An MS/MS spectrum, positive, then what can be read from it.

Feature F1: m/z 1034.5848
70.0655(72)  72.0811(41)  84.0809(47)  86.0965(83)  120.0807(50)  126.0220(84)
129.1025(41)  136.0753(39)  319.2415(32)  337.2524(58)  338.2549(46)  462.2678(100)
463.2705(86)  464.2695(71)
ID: Small ions: 129.1025 C6H13N2O+, 120.0807 C8H10N+, 86.0965 C5H12N+, 84.0809 C5H10N+, 72.0811 C4H10N+, 70.0655 C4H8N+. No formula scored well. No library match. It comes off at 4.3 min.
